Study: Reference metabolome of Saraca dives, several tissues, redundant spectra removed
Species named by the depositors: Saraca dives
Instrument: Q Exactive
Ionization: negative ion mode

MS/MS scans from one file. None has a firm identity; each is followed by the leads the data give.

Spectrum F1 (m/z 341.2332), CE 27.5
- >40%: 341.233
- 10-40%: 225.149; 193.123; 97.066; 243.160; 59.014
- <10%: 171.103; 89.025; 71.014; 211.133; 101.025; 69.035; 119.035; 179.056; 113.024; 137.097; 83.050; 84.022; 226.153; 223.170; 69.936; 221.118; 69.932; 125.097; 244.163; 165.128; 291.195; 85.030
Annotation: Tentatively the lipid FA 18:2;O3 methyl ester (C19H34O5, [M-H]-).
Fragment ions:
  341.233 C19H33O5- precursor
  243.160 C13H23O4- (C6H10O lost)
  225.149 C13H21O3-
  223.170 C14H23O2-
  211.133 C12H19O3-
  193.123 C12H17O2-
  171.103 C9H15O3-
  165.128 C11H17O-
  137.097 C9H13O-
  125.097 C8H13O-
  119.035 C4H7O4-
  113.024 C5H5O3-
  101.025 C4H5O3-
  97.066 C6H9O-
  89.025 C3H5O3-
  85.030 C4H5O2-
  83.050 C5H7O-
  71.014 C3H3O2-
  69.035 C4H5O-
  59.014 C2H3O2-

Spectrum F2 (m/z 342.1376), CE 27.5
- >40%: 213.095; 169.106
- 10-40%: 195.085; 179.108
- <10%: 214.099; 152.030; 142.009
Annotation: Mass differences fit C5H7NO3 to 213.095. Ranked ion formulas (unconfirmed): C16H24NO5S- 0.36. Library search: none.

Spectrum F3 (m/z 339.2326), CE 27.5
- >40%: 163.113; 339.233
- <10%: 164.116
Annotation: [M-H]- of C23H32O2, probably 2,2`-Methylenebis(6-tert-butyl-p-cresol), Cc1cc(Cc2cc(C)cc(C(C)(C)C)c2O)c(O)c(C(C)(C)C)c1. Likely class: Benzene and substituted derivatives.
Possible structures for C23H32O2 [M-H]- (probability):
  2,2`-Methylenebis(6-tert-butyl-p-cresol), Cc1cc(Cc2cc(C)cc(C(C)(C)C)c2O)c(O)c(C(C)(C)C)c1, p=0.88
  not listed, p=0.12
Fragment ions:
  339.233 C23H31O2- precursor
  163.113 C11H15O- (*c1cc(C)cc(C(C)(C)C)c1O)

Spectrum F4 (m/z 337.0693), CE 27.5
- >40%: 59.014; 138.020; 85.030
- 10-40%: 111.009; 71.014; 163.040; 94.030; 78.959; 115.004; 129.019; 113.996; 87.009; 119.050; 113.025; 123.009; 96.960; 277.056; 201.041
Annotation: Small ions: 129.019 C5H5O4-, 115.004 C4H3O4-, 113.025 C5H5O3-, 111.009 C5H3O3-, 94.030 C5H4NO-, 87.009 C3H3O3-, 85.030 C4H5O2-, 71.014 C3H3O2-, 59.014 C2H3O2-. Commonly read as 113.025 (hexuronic acid or hexose fragment), though other structures fit. Formula: undetermined. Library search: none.

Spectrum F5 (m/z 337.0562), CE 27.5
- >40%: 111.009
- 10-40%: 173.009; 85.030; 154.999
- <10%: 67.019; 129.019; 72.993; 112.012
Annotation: Tentatively O=C(O)CC(C(=O)O)C(OC(=O)C=Cc1ccc(O)cc1)C(=O)O or a related isomer (C15H14O9, [M-H]-). Likely class: Carboxylic acids and derivatives.
Possible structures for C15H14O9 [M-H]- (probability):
  O=C(O)CC(C(=O)O)C(OC(=O)C=Cc1ccc(O)cc1)C(=O)O, p=0.34
  O=C(O)CC(CC(=O)O)(OC(=O)C=Cc1ccc(O)cc1)C(=O)O (in silico), p=0.04
  not listed, p=0.62
Fragment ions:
  173.009 C6H5O6-
  111.009 C5H3O3-
  85.030 C4H5O2-

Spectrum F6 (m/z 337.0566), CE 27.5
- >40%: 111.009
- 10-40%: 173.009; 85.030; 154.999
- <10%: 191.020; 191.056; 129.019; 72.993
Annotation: Tentatively O=C(O)CC(C(=O)O)C(OC(=O)C=Cc1ccc(O)cc1)C(=O)O or a related isomer (C15H14O9, [M-H]-). Likely class: Carboxylic acids and derivatives.
Possible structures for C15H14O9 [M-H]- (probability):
  O=C(O)CC(C(=O)O)C(OC(=O)C=Cc1ccc(O)cc1)C(=O)O, p=0.34
  O=C(O)CC(CC(=O)O)(OC(=O)C=Cc1ccc(O)cc1)C(=O)O (in silico), p=0.04
  not listed, p=0.62
Fragment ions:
  191.020 C6H7O7-
  173.009 C6H5O6-
  129.019 C5H5O4-
  111.009 C5H3O3-
  85.030 C4H5O2-
  72.993 C2HO3-

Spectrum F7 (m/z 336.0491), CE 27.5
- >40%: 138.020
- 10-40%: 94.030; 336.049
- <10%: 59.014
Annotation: Ranked ion formulas (unconfirmed): C11H15NO9P- 0.89; C12H15ClNO8- 0.10. If right, neutral C11H16NO9P, [M-H]-. If C11H15NO9P-: fragments: 138.020 C6H4NO3-, 94.030 C5H4NO-. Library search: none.

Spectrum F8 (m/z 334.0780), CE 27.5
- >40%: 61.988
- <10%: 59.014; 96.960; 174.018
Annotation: Best ion formula, uncertain: C12H16NO10-.
Fragment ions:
  59.014 C2H3O2-

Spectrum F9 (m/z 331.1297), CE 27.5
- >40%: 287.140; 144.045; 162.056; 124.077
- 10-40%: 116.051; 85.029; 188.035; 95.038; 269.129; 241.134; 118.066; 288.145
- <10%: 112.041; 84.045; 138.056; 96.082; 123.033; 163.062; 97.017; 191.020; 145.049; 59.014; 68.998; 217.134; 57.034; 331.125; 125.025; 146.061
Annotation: Mass differences fit CO2 to 287.140. Ranked ion formulas (unconfirmed): C17H19N2O5- 0.77. If right, neutral C17H20N2O5, [M-H]-. If C17H19N2O5-: assigned ions: 287.140 C16H19N2O3-, 217.134 C13H17N2O-, 188.035 C10H6NO3-, 162.056 C9H8NO2-, 144.045 C9H6NO-, 138.056 C7H8NO2-, 124.077 C7H10NO-, 118.066 C8H8N-, 116.051 C8H6N-, 112.041 C5H6NO2-, 96.082 C6H10N-, 85.029 C4H5O2-, 84.045 C4H6NO-, 68.998 C3HO2-, 59.014 C2H3O2-, 57.034 C3H5O-. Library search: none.

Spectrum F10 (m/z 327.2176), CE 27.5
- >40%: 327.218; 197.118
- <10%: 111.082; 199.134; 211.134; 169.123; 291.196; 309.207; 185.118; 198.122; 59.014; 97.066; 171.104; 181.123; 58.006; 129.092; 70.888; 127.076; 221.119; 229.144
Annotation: Ion C18H31O5-, likely [M-H]- of C18H32O5; structure open. Likely class: Fatty Acyls.
Fragment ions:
  327.218 C18H31O5- precursor
  309.207 C18H29O4- (H2O lost)
  291.196 C18H27O3- (2 H2O lost)
  211.134 C12H19O3-
  199.134 C11H19O3-
  197.118 C11H17O3-
  185.118 C10H17O3-
  181.123 C11H17O2-
  171.104 C9H15O3-
  169.123 C10H17O2-
  111.082 C7H11O-
  97.066 C6H9O-
  59.014 C2H3O2-

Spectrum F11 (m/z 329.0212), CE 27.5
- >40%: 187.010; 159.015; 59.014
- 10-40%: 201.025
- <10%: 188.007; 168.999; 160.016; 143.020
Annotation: Small ions: 59.014 C2H3O2-. Ranked ion formulas (unconfirmed): C8H14N2O8PS- 0.11. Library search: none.

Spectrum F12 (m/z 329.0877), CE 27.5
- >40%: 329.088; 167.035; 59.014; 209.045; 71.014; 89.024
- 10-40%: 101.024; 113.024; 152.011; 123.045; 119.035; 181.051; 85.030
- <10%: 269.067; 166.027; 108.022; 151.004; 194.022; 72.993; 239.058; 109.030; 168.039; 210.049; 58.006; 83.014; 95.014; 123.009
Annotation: Tentatively COc1cc(C(=O)OCC2OC(O)C(O)C(O)C2O)ccc1O or a related isomer (C14H18O9, [M-H]-).
Possible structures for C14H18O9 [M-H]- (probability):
  COc1cc(C(=O)OCC2OC(O)C(O)C(O)C2O)ccc1O, p=0.32
  not listed, p=0.68
Fragment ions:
  329.088 C14H17O9- precursor
  269.067 C12H13O7- (C2H4O2 lost)
  209.045 C10H9O5-
  181.051 C9H9O4-
  167.035 C8H7O4-
  152.011 C7H4O4-•
  123.045 C7H7O2-
  119.035 C4H7O4-
  113.024 C5H5O3-
  101.024 C4H5O3-
  89.024 C3H5O3-
  85.030 C4H5O2-
  72.993 C2HO3-
  71.014 C3H3O2-
  59.014 C2H3O2-

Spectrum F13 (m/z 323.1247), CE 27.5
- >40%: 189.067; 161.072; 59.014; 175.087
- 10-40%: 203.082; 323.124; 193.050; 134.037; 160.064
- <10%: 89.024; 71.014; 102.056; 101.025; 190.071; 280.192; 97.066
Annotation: [M-H]- of C15H20N2O6, probably Quinoxalinedione + 2Methyl +, Cc1cc2[nH]c(=O)c(=O)n(CC(O)C(O)C(O)CO)c2cc1C.
Possible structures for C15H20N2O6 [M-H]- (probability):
  Quinoxalinedione + 2Methyl +, Cc1cc2[nH]c(=O)c(=O)n(CC(O)C(O)C(O)CO)c2cc1C, p=0.82
  not listed, p=0.18
Fragment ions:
  323.124 C15H19N2O6- precursor
  203.082 C11H11N2O2- (*Cn1c(=O)c(=O)[nH]c2cc(C)c(C)cc21)
  193.050 C10H9O4-
  189.067 C10H9N2O2- (*n1c(=O)c(=O)[nH]c2cc(C)c(C)cc21)
  175.087 C10H11N2O-
  161.072 C9H9N2O-
  160.064 C9H8N2O-•
  134.037 C8H6O2-•
  102.056 C4H8NO2-
  101.025 C4H5O3-
  89.024 C3H5O3-
  71.014 C3H3O2-
  59.014 C2H3O2-

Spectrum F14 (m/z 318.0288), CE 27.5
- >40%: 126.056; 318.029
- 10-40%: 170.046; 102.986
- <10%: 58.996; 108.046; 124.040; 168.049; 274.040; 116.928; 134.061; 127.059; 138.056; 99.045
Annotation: Ranked ion formulas (unconfirmed): C11H12NO8S- 0.88; C14H9ClN3O4- 0.12. If right, neutral C11H13NO8S, [M-H]-. If C11H12NO8S-: peaks explained: 274.040 C10H12NO6S-, 170.046 C7H8NO4-, 168.049 C8H10NOS-, 134.061 C8H8NO-, 126.056 C6H8NO2-, 124.040 C6H6NO2-, 108.046 C6H6NO-, 102.986 C3H3O2S-, 58.996 C2H3S-. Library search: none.

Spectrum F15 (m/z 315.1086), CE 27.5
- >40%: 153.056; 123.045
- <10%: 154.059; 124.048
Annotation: Tentatively Cimidahurinine, OCCc1ccc(O)c(OC2OC(CO)C(O)C(O)C2O)c1 or a related isomer (C14H20O8, [M-H]-). Likely class: Organooxygen compounds.
Possible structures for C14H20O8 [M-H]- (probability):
  2-Hydroxy-4-(2-hydroxyethyl)phenyl-beta-D-glucopyranoside, OCCc1ccc(OC2OC(CO)C(O)C(O)C2O)c(O)c1, p=0.10
  Cimidahurinine, OCCc1ccc(O)c(OC2OC(CO)C(O)C(O)C2O)c1, p=0.05
  not listed, p=0.85
Fragment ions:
  153.056 C8H9O3-
  123.045 C7H7O2-
